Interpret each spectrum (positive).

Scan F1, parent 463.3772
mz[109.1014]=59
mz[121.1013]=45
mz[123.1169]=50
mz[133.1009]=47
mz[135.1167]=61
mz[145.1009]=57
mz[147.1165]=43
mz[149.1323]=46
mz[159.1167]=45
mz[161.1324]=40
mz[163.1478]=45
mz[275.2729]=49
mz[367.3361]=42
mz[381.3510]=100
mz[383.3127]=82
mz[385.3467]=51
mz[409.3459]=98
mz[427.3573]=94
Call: Fragments with one fitting formula: 163.1478 C12H19+, 161.1324 C12H17+, 159.1167 C12H15+, 149.1323 C11H17+, 147.1165 C11H15+, 145.1009 C11H13+, 135.1167 C10H15+, 133.1009 C10H13+, 123.1169 C9H15+, 109.1014 C8H13+. Observed at 6.9 min.

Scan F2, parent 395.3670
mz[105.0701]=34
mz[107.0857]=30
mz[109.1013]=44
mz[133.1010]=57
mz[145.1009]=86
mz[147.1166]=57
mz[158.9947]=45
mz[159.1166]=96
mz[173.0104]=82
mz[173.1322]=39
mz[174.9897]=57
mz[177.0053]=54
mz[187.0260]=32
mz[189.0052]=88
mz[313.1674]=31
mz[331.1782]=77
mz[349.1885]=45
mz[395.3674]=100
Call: Fragments with one fitting formula: 173.1322 C13H17+, 159.1166 C12H15+, 147.1166 C11H15+, 145.1009 C11H13+, 133.1010 C10H13+, 109.1013 C8H13+, 107.0857 C8H11+, 105.0701 C8H9+. Observed at 6.9 min.

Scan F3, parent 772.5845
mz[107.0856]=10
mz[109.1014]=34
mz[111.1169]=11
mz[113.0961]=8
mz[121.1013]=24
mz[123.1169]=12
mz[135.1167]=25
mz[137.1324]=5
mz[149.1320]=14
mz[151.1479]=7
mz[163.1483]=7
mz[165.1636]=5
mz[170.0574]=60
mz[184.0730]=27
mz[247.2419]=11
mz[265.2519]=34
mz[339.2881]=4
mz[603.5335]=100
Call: Fragments with one fitting formula: 163.1483 C12H19+, 151.1479 C11H19+, 149.1320 C11H17+, 137.1324 C10H17+, 135.1167 C10H15+, 123.1169 C9H15+, 113.0961 C7H13O+, 111.1169 C8H15+, 109.1014 C8H13+, 107.0856 C8H11+. Observed at 6.9 min.

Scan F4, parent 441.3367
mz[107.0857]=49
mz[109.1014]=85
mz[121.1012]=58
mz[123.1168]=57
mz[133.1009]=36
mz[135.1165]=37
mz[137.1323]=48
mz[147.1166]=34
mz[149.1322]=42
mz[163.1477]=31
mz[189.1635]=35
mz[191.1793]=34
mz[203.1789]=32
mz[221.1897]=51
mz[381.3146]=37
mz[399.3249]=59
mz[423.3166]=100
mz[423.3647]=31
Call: Fragments with one fitting formula: 163.1477 C12H19+, 149.1322 C11H17+, 147.1166 C11H15+, 137.1323 C10H17+, 135.1165 C10H15+, 133.1009 C10H13+, 123.1168 C9H15+, 109.1014 C8H13+, 107.0857 C8H11+. Observed at 7.0 min.

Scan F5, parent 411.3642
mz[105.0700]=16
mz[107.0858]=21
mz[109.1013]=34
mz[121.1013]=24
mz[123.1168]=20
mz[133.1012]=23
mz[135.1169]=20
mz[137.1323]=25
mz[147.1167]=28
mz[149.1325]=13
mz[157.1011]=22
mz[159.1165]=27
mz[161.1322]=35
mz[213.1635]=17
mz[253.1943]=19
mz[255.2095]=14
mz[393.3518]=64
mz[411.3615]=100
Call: Fragments with one fitting formula: 161.1322 C12H17+, 159.1165 C12H15+, 157.1011 C12H13+, 149.1325 C11H17+, 147.1167 C11H15+, 137.1323 C10H17+, 135.1169 C10H15+, 133.1012 C10H13+, 123.1168 C9H15+, 109.1013 C8H13+, 107.0858 C8H11+, 105.0700 C8H9+. Observed at 7.0 min.

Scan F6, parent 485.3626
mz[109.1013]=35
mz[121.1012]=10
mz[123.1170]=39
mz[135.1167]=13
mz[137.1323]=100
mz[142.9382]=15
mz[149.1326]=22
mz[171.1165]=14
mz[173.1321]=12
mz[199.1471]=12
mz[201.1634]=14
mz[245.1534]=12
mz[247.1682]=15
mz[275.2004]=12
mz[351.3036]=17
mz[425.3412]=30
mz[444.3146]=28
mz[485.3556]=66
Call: Fragments with one fitting formula: 173.1321 C13H17+, 171.1165 C13H15+, 149.1326 C11H17+, 137.1323 C10H17+, 135.1167 C10H15+, 123.1170 C9H15+, 109.1013 C8H13+. Observed at 7.0 min.

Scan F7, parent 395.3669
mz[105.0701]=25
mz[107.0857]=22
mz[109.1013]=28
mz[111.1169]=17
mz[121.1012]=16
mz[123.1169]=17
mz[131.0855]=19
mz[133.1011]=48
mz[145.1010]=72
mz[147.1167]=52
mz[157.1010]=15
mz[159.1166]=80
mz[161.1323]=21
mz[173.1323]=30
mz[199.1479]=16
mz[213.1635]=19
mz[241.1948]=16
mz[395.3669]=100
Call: Fragments with one fitting formula: 173.1323 C13H17+, 161.1323 C12H17+, 159.1166 C12H15+, 157.1010 C12H13+, 147.1167 C11H15+, 145.1010 C11H13+, 133.1011 C10H13+, 131.0855 C10H11+, 123.1169 C9H15+, 111.1169 C8H15+, 109.1013 C8H13+, 107.0857 C8H11+, 105.0701 C8H9+. Observed at 7.0 min.

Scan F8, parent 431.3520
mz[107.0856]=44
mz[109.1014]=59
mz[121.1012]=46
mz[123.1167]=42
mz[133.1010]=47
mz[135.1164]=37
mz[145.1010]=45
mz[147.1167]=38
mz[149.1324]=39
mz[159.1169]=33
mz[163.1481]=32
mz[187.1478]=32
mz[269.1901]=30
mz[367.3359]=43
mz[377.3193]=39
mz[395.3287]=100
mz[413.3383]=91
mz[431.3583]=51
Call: Fragments with one fitting formula: 163.1481 C12H19+, 159.1169 C12H15+, 149.1324 C11H17+, 147.1167 C11H15+, 145.1010 C11H13+, 135.1164 C10H15+, 133.1010 C10H13+, 123.1167 C9H15+, 109.1014 C8H13+, 107.0856 C8H11+. Observed at 7.0 min.

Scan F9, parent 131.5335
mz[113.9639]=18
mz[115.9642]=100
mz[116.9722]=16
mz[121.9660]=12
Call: Likely inorganic or metal-containing ion. Estimated probability 0.80. Observed at 7.1 min.

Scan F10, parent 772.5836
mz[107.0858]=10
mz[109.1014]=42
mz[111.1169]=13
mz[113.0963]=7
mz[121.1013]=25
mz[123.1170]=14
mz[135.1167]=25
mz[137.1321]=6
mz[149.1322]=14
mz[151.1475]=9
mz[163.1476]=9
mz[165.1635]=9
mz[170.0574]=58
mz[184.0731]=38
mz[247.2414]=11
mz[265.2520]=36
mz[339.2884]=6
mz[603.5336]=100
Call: Fragments with one fitting formula: 165.1635 C12H21+, 163.1476 C12H19+, 151.1475 C11H19+, 149.1322 C11H17+, 137.1321 C10H17+, 135.1167 C10H15+, 123.1170 C9H15+, 113.0963 C7H13O+, 111.1169 C8H15+, 109.1014 C8H13+, 107.0858 C8H11+. Observed at 7.1 min.

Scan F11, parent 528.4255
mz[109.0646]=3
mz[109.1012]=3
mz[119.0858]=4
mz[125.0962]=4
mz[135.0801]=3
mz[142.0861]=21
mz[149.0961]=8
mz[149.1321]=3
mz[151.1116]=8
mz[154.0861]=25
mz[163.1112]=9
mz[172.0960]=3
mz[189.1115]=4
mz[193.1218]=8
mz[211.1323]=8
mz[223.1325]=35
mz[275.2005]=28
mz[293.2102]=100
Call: Fragments with one fitting formula: 154.0861 C8H12NO2+, 151.1116 C10H15O+, 149.0961 C10H13O+, 142.0861 C7H12NO2+. Observed at 7.1 min.

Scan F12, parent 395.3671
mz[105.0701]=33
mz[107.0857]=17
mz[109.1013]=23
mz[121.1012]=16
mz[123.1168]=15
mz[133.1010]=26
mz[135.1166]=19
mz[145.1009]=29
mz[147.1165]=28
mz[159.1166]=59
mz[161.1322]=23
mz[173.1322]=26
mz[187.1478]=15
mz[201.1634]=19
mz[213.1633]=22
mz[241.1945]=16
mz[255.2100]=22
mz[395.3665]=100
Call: Fragments with one fitting formula: 173.1322 C13H17+, 161.1322 C12H17+, 159.1166 C12H15+, 147.1165 C11H15+, 145.1009 C11H13+, 135.1166 C10H15+, 133.1010 C10H13+, 123.1168 C9H15+, 109.1013 C8H13+, 107.0857 C8H11+, 105.0701 C8H9+. Observed at 7.1 min.

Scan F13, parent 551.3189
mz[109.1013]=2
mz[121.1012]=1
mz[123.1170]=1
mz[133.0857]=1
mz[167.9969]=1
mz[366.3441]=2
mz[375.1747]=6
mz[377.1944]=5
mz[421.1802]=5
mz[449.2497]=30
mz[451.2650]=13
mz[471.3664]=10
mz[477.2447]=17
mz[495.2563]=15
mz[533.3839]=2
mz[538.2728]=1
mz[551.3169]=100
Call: Fragments with one fitting formula: 109.1013 C8H13+. Observed at 7.1 min.

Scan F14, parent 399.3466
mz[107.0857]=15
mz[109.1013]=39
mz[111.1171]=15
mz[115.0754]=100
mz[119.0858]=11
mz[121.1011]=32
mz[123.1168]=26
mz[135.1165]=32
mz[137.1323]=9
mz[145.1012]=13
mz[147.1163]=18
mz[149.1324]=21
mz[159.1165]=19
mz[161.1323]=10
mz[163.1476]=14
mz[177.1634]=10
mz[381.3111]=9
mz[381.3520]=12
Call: Fragments with one fitting formula: 163.1476 C12H19+, 161.1323 C12H17+, 159.1165 C12H15+, 149.1324 C11H17+, 147.1163 C11H15+, 145.1012 C11H13+, 137.1323 C10H17+, 135.1165 C10H15+, 123.1168 C9H15+, 119.0858 C9H11+, 115.0754 C6H11O2+, 111.1171 C8H15+, 109.1013 C8H13+, 107.0857 C8H11+. Observed at 7.2 min.

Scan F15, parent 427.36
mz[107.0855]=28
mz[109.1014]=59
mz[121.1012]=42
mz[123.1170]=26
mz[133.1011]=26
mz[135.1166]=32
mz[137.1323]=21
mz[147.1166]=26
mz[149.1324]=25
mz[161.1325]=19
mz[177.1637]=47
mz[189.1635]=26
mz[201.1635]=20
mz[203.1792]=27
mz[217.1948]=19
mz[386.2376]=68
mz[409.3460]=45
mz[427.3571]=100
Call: Fragments with one fitting formula: 161.1325 C12H17+, 149.1324 C11H17+, 147.1166 C11H15+, 137.1323 C10H17+, 135.1166 C10H15+, 133.1011 C10H13+, 123.1170 C9H15+, 109.1014 C8H13+, 107.0855 C8H11+. Observed at 7.2 min.

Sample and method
Organisms in the study include: Homo sapiens, Felis catus
Mass spectrometer: qExactive
Sample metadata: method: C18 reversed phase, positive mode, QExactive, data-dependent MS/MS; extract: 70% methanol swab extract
Project: Fermentation Festival Samples GNPS
Tags: Fermentation
